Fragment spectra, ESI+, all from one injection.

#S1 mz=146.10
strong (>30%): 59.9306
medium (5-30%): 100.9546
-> Reads as inorganic or metal-containing ion. A better scan would help confirm this. (p = 0.78). RT 835 s.

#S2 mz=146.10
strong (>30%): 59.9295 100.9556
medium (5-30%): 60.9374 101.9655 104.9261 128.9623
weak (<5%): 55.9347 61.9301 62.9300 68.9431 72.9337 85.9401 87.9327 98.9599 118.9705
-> Reads as inorganic or metal-containing ion. (p = 0.80). RT 840 s.

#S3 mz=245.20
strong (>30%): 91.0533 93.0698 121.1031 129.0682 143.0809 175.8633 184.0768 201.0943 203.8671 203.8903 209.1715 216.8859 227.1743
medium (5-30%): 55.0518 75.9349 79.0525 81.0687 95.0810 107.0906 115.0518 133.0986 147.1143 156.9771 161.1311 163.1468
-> Reads as inorganic or metal-containing ion. A better scan would help confirm this. (p = 0.78). RT 841 s.

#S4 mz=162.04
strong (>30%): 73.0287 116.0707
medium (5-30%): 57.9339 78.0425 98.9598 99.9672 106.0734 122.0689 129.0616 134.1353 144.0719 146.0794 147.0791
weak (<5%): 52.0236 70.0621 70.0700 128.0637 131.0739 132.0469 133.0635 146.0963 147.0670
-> Small ions: 73.0287 C3H5O2+. Formula: undetermined. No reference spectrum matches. RT 852 s.

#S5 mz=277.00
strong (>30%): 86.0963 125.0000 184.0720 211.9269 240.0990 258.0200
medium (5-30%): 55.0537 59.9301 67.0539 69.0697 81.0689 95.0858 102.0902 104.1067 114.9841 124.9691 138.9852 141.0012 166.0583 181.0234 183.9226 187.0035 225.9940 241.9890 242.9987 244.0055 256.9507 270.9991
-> Small ions: 69.0697 C5H9+, 67.0539 C5H7+. Formula: undetermined. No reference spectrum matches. RT 820 s.

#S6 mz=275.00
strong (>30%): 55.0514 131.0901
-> Reads as inorganic or metal-containing ion. A better scan would help confirm this. (p = 0.78). RT 836 s.

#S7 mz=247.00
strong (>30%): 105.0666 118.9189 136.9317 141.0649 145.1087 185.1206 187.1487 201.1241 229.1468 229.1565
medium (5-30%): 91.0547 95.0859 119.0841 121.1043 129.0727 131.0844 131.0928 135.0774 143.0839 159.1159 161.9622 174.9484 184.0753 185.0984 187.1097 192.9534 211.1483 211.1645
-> Reads as inorganic or metal-containing ion. A better scan would help confirm this. (p = 0.78). RT 847 s.

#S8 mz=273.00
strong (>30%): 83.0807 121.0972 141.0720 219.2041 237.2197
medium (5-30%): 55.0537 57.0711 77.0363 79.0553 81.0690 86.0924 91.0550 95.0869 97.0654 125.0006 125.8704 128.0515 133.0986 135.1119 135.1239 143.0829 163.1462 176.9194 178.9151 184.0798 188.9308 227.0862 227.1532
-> Reads as inorganic or metal-containing ion. A better scan would help confirm this. (p = 0.78). RT 818 s.

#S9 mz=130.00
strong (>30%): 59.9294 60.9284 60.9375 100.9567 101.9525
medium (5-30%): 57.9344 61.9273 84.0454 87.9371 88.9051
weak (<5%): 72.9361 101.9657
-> Reads as inorganic or metal-containing ion. (p = 0.80). RT 841 s.

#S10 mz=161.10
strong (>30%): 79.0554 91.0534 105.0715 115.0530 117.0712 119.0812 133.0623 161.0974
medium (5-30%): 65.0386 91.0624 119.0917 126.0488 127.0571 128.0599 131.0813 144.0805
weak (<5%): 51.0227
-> Formula: undetermined. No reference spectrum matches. RT 820 s.

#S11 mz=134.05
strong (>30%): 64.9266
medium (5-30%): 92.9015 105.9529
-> Reads as inorganic or metal-containing ion. A better scan would help confirm this. (p = 0.78). RT 830 s.

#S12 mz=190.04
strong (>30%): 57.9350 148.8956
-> Reads as inorganic or metal-containing ion. A better scan would help confirm this. (p = 0.78). RT 840 s.

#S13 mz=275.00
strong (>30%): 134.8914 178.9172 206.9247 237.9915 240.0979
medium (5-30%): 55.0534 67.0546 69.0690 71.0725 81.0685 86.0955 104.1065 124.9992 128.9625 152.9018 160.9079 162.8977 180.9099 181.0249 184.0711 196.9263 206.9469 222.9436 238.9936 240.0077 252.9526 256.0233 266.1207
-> Small ions: 67.0546 C5H7+. Formula: undetermined. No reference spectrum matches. RT 821 s.

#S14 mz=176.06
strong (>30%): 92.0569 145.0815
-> Reads as inorganic or metal-containing ion. A better scan would help confirm this. (p = 0.78). RT 829 s.

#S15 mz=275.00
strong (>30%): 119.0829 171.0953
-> Reads as inorganic or metal-containing ion. A better scan would help confirm this. (p = 0.78). RT 834 s.

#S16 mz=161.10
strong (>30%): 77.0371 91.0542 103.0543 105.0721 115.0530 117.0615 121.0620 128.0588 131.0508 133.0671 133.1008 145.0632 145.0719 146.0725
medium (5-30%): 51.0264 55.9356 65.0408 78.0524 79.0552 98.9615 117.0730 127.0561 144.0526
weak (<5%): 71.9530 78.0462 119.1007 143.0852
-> Formula: undetermined. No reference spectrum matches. RT 851 s.

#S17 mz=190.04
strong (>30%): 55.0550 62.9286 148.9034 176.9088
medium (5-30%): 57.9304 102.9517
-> Reads as inorganic or metal-containing ion. A better scan would help confirm this. (p = 0.78). RT 842 s.

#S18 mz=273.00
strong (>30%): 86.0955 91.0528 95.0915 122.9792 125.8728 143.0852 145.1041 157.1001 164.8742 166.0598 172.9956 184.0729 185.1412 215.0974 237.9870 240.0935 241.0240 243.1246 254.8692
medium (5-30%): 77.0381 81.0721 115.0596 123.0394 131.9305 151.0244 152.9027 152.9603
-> Reads as inorganic or metal-containing ion. A better scan would help confirm this. (p = 0.78). RT 844 s.

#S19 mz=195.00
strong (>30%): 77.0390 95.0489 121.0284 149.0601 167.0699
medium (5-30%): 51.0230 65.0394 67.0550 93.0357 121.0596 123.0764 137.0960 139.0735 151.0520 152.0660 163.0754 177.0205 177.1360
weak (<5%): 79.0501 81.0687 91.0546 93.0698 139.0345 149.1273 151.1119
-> Formula: undetermined. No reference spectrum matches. RT 841 s.

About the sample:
Sample origin: Mus musculus
Mass spectrometer: ABI Sciex 5600 TripleTOF
Run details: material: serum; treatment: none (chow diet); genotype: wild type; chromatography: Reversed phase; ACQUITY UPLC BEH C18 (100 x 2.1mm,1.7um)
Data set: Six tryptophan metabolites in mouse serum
